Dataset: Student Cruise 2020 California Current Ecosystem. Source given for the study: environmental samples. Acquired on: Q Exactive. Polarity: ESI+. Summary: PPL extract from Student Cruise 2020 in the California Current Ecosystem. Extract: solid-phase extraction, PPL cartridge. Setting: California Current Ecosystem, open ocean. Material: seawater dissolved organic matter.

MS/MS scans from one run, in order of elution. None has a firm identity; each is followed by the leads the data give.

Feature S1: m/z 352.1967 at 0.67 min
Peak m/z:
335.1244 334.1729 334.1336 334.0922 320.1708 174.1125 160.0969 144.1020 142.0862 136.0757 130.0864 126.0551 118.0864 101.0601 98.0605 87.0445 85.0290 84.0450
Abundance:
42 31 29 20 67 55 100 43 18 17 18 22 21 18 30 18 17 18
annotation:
- - - - [C14H26NO7+ (loss of CH4O)] [C8H16NO3+ (loss of C7H14O5)] [C7H14NO3+ (loss of C8H16O5)] [C7H14NO2+] [C7H12NO2+] [C8H10NO+] [C6H12NO2+] [C6H8NO2+] [C5H12NO2+] [C5H9O2+] [C5H8NO+] [C4H7O2+] [C4H5O2+] [C4H6NO+]
Identity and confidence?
Likely formula C15H29NO8 ([M+H]+, ion C15H30NO8+). Likely class: Organooxygen compounds. A better scan would help confirm this. Estimated probability 0.91.

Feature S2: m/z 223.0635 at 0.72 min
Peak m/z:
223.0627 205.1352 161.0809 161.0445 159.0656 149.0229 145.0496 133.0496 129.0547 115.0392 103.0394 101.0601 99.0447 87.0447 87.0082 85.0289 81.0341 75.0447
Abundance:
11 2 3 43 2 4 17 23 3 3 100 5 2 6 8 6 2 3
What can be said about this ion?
Fragments with one fitting formula: 103.0394 C4H7O3+, 87.0447 C4H7O2+, 87.0082 C3H3O3+, 85.0289 C4H5O2+.

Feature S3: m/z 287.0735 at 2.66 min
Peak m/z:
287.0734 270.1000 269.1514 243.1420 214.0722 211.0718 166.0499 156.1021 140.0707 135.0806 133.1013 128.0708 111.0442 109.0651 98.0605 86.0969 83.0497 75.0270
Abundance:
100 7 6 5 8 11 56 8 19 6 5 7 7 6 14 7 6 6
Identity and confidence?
Fragments with one fitting formula: 166.0499 C8H8NO3+, 140.0707 C7H10NO2+, 135.0806 C9H11O+, 133.1013 C10H13+, 128.0708 C6H10NO2+, 111.0442 C6H7O2+, 109.0651 C7H9O+, 86.0969 C5H12N+, 83.0497 C5H7O+.

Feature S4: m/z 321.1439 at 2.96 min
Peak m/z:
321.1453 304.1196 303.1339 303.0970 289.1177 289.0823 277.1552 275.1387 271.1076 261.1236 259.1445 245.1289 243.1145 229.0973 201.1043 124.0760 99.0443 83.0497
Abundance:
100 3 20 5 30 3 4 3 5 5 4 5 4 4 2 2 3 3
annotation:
[precursor] [C16H18NO5+ (loss of NH3)] [C16H19N2O4+ (loss of H2O)] - - - [C15H21N2O3+ (loss of CO2)] - [C15H15N2O3+ (loss of CH6O2)] [C14H17N2O3+ (loss of C2H4O2)] [C15H19N2O2+ (loss of CH2O3)] [C14H17N2O2+ (loss of C2H4O3)] - [C13H13N2O2+ (loss of C3H8O3)] - [C7H10NO+ (loss of C9H11NO4)] [C5H7O2+] [C5H7O+]
Identity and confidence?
The ion is C16H21N2O5+. Estimated probability 0.97.
Possible structures for C16H22N2O6 [M+H-H2O]+ (probability): Pyriferine b, C=C1CCC(OC)C(=O)C1=C(O)C1(C)NC(=O)CCC(N)C(=O)O1, p=0.18; other, p=0.82

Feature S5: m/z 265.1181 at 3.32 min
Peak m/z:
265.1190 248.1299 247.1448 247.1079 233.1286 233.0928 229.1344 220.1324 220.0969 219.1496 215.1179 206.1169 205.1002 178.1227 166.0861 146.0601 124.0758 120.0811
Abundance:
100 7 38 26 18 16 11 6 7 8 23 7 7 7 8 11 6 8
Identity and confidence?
The ion is C13H17N2O4+.

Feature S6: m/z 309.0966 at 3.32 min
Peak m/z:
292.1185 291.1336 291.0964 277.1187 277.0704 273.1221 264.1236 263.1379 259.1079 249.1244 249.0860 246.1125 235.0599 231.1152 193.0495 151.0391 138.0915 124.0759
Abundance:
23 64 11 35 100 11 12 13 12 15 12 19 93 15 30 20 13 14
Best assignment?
Tentative composition C15H17O7+. This spectrum alone may not be enough to confirm it.

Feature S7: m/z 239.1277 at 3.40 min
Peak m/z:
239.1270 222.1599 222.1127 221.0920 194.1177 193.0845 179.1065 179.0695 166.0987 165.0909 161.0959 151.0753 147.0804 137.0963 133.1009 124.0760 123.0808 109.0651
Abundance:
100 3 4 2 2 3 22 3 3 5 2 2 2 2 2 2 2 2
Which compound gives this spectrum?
Losses from the precursor: C2H4O2 to 179.1065. Fragments with one fitting formula: 147.0804 C10H11O+, 137.0963 C9H13O+, 123.0808 C8H11O+, 109.0651 C7H9O+.

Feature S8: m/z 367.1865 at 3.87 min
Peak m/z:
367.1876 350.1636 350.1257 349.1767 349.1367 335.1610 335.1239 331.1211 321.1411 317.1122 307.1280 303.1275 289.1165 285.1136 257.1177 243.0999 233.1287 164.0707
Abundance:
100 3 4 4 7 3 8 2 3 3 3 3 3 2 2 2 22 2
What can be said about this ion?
Tentative composition C18H27N2O6+. Another ion of the same compound would help confirm this.

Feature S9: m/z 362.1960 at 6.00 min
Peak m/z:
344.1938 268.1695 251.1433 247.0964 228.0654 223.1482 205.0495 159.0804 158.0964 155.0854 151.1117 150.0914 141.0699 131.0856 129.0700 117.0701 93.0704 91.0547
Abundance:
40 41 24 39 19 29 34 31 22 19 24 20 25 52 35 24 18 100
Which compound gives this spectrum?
Candidate ion formulas, none certain: C20H28NO5+ (86% of fragment height). If C20H28NO5+: fragments: 268.1695 C18H22NO+, 251.1433 C18H19O+, 247.0964 C14H15O4+, 223.1482 C17H19+, 205.0495 C11H9O4+, 159.0804 C11H11O+, 158.0964 C11H12N+, 155.0854 C12H11+, 151.1117 C10H15O+, 150.0914 C9H12NO+, 141.0699 C11H9+, 131.0856 C10H11+, 129.0700 C10H9+, 117.0701 C9H9+, 93.0704 C7H9+, 91.0547 C7H7+.

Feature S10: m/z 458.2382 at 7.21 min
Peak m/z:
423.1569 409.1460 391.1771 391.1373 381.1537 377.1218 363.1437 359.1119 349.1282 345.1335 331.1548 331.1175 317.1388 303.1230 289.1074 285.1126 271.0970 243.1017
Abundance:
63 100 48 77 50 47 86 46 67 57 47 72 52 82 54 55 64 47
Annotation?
Likely formula C22H32O9 ([M+NH4]+, ion C22H36NO9+). Some main peaks are unassigned, so the spectrum may be mixed.

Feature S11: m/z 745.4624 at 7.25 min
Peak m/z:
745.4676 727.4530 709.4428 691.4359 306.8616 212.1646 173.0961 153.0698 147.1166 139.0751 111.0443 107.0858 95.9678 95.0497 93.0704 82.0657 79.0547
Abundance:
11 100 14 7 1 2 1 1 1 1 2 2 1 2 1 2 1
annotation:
[precursor] [C41H63N2O9+ (loss of H2O)] [C41H61N2O8+ (loss of 2 H2O)] [C41H59N2O7+ (loss of 3 H2O)] - - - - - - - - - - - - -
Which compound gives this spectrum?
Likely formula C41H64N2O10 ([M+H]+, ion C41H65N2O10+). A better scan would help confirm this. Estimated probability 0.71.

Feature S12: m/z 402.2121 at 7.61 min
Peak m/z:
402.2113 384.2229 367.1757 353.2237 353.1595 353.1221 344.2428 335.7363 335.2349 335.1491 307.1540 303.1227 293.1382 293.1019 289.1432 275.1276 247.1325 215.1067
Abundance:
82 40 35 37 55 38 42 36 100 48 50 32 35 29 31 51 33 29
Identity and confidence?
Likely formula C19H28O8 ([M+NH4]+, ion C19H32NO8+).

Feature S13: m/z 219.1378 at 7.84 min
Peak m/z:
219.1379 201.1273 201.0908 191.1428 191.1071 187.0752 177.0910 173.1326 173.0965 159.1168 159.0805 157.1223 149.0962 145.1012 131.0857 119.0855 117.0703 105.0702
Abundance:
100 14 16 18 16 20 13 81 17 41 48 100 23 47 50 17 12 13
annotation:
[precursor] [C14H17O+ (loss of H2O)] - [C13H19O+ (loss of CO)] [C12H15O2+ (loss of C2H4)] - [C11H13O2+ (loss of C3H6)] [C13H17+ (loss of CH2O2)] [C12H13O+ (loss of C2H6O)] [C12H15+ (loss of C2H4O2)] [C11H11O+ (loss of C3H8O)] - [C10H13O+ (loss of C4H6O)] [C11H13+ (loss of C3H6O2)] [C10H11+ (loss of C4H8O2)] [C9H11+ (loss of C5H8O2)] [C9H9+ (loss of C5H10O2)] [C8H9+ (loss of C6H10O2)]
Annotation?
The ion is C14H19O2+. Estimated probability 1.00.

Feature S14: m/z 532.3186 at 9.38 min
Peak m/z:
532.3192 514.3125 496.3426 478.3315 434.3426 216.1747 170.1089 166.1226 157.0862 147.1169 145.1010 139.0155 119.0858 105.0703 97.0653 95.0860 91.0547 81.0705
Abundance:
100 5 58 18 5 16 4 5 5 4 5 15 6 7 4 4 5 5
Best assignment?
Losses from the precursor: HCl to 496.3426. Fragments with one fitting formula: 166.1226 C10H16NO+, 157.0862 C8H13O3+, 147.1169 C11H15+, 119.0858 C9H11+, 105.0703 C8H9+, 97.0653 C6H9O+, 95.0860 C7H11+, 91.0547 C7H7+, 81.0705 C6H9+.

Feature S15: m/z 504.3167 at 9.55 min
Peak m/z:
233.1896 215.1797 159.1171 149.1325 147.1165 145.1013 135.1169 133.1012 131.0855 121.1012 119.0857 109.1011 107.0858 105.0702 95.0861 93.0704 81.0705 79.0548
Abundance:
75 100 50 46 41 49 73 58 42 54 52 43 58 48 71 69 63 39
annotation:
- [C16H23+] [C12H15+] [C11H17+] [C11H15+] [C11H13+] [C10H15+] [C10H13+] [C10H11+] [C9H13+] [C9H11+] [C8H13+] [C8H11+] [C8H9+] [C7H11+] [C7H9+] [C6H9+] [C6H7+]
Best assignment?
Likely formula C25H42O9 ([M+NH4]+, ion C25H46NO9+). Estimated probability 0.88.

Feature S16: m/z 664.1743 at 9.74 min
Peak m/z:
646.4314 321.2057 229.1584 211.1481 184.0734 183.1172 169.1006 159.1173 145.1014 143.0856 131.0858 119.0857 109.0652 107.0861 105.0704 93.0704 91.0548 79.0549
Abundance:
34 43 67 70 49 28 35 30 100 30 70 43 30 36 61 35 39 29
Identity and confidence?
Fragments with one fitting formula: 159.1173 C12H15+, 145.1014 C11H13+, 143.0856 C11H11+, 131.0858 C10H11+, 119.0857 C9H11+, 109.0652 C7H9O+, 107.0861 C8H11+, 105.0704 C8H9+, 93.0704 C7H9+, 91.0548 C7H7+, 79.0549 C6H7+. Often a marker: 91.0548 (benzyl or tropylium); isomers are possible. Candidate ion formulas, none certain: C36H30N3O8S+ (91% of fragment height).

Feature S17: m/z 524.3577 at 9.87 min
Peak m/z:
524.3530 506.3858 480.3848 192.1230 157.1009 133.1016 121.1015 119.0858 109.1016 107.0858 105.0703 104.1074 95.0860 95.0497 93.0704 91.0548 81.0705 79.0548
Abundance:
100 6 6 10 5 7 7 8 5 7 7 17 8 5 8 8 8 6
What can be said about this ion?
Candidate ion formulas, none certain: C29H50NO7+ (87% of fragment height). If C29H50NO7+: main product ions: 192.1230 C8H18NO4+, 157.1009 C12H13+, 133.1016 C10H13+, 121.1015 C9H13+, 119.0858 C9H11+, 109.1016 C8H13+, 107.0858 C8H11+, 105.0703 C8H9+, 104.1074 C5H14NO+, 95.0860 C7H11+, 95.0497 C6H7O+, 93.0704 C7H9+, 91.0548 C7H7+, 81.0705 C6H9+, 79.0548 C6H7+.

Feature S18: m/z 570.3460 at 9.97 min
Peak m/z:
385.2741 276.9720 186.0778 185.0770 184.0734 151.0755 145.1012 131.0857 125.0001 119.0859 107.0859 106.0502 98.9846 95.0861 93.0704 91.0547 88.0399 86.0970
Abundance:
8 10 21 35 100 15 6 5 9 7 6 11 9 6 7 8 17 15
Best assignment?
Fragments with one fitting formula: 145.1012 C11H13+, 131.0857 C10H11+, 119.0859 C9H11+, 107.0859 C8H11+, 106.0502 C3H8NO3+, 95.0861 C7H11+, 93.0704 C7H9+, 91.0547 C7H7+, 88.0399 C3H6NO2+, 86.0970 C5H12N+.

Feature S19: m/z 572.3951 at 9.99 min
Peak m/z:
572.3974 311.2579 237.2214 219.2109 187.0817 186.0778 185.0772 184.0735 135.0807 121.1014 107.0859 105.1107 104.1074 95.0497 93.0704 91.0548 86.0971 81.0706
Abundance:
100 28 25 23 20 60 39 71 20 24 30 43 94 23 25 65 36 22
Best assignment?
Fragments with one fitting formula: 135.0807 C9H11O+, 121.1014 C9H13+, 107.0859 C8H11+, 104.1074 C5H14NO+, 95.0497 C6H7O+, 93.0704 C7H9+, 91.0548 C7H7+, 86.0971 C5H12N+, 81.0706 C6H9+. Often a marker: 104.1074 (choline), 91.0548 (benzyl or tropylium); isomers are possible.

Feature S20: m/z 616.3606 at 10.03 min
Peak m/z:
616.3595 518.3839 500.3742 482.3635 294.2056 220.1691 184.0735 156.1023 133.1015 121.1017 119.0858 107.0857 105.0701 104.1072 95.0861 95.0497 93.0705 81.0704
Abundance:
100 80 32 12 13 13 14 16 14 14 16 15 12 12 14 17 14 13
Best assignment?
Fragments with one fitting formula: 156.1023 C8H14NO2+, 133.1015 C10H13+, 121.1017 C9H13+, 119.0858 C9H11+, 107.0857 C8H11+, 105.0701 C8H9+, 104.1072 C5H14NO+, 95.0861 C7H11+, 95.0497 C6H7O+, 93.0705 C7H9+, 81.0704 C6H9+.

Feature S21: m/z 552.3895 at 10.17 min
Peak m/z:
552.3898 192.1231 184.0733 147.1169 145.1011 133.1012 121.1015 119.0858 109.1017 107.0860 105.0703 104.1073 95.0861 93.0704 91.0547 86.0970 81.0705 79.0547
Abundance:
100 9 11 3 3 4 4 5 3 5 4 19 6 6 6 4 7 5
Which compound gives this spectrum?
Fragments with one fitting formula: 147.1169 C11H15+, 145.1011 C11H13+, 133.1012 C10H13+, 121.1015 C9H13+, 119.0858 C9H11+, 109.1017 C8H13+, 107.0860 C8H11+, 105.0703 C8H9+, 104.1073 C5H14NO+, 95.0861 C7H11+, 93.0704 C7H9+, 91.0547 C7H7+, 86.0970 C5H12N+, 81.0705 C6H9+, 79.0547 C6H7+. Often a marker: 104.1073 (choline), 91.0547 (benzyl or tropylium); isomers are possible.

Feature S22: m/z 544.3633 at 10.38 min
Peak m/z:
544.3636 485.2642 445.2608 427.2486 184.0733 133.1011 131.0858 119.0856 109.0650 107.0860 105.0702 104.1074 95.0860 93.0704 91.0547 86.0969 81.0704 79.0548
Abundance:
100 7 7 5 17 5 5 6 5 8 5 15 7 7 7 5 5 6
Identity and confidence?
Candidate ion formulas, none certain: C32H50NO6+ (95% of fragment height). If C32H50NO6+: peaks explained: 445.2608 C26H37O6+, 427.2486 C26H35O5+, 133.1011 C10H13+, 131.0858 C10H11+, 119.0856 C9H11+, 109.0650 C7H9O+, 107.0860 C8H11+, 105.0702 C8H9+, 95.0860 C7H11+, 93.0704 C7H9+, 91.0547 C7H7+, 81.0704 C6H9+, 79.0548 C6H7+.

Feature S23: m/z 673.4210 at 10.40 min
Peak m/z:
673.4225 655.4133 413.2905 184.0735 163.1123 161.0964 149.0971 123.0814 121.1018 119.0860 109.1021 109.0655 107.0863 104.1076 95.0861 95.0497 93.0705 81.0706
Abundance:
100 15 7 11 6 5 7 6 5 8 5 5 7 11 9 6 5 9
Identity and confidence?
Losses from the precursor: H2O to 655.4133. Candidate ion formulas, none certain: C41H57N2O6+ (80% of fragment height). The first would be C41H56N2O6 as [M+H]+. If C41H57N2O6+: main product ions: 655.4133 C41H55N2O5+, 413.2905 C23H41O6+, 163.1123 C11H15O+, 161.0964 C11H13O+, 149.0971 C10H13O+, 123.0814 C8H11O+, 121.1018 C9H13+, 119.0860 C9H11+, 109.1021 C8H13+, 109.0655 C7H9O+, 107.0863 C8H11+, 104.1076 C5H14NO+, 95.0861 C7H11+, 95.0497 C6H7O+, 93.0705 C7H9+, 81.0706 C6H9+.

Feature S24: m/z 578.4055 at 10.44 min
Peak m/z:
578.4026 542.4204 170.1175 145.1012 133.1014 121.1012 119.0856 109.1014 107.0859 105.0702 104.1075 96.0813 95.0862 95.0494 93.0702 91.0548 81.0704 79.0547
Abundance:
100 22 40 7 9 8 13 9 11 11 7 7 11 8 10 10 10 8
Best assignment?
Fragments with one fitting formula: 145.1012 C11H13+, 133.1014 C10H13+, 121.1012 C9H13+, 119.0856 C9H11+, 109.1014 C8H13+, 107.0859 C8H11+, 105.0702 C8H9+, 104.1075 C5H14NO+, 96.0813 C6H10N+, 95.0862 C7H11+, 95.0494 C6H7O+, 93.0702 C7H9+, 91.0548 C7H7+, 81.0704 C6H9+, 79.0547 C6H7+. Often a marker: 104.1075 (choline), 91.0548 (benzyl or tropylium); isomers are possible.

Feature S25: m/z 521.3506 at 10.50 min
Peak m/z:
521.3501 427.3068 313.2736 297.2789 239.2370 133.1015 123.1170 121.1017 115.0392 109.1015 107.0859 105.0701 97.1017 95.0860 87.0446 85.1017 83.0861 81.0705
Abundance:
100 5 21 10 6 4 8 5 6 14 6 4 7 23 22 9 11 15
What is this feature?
Fragments with one fitting formula: 133.1015 C10H13+, 123.1170 C9H15+, 121.1017 C9H13+, 115.0392 C5H7O3+, 109.1015 C8H13+, 107.0859 C8H11+, 105.0701 C8H9+, 97.1017 C7H13+, 95.0860 C7H11+, 87.0446 C4H7O2+, 85.1017 C6H13+, 83.0861 C6H11+, 81.0705 C6H9+. Candidate ion formulas, none certain: C27H53O7S+ (100% of fragment height).
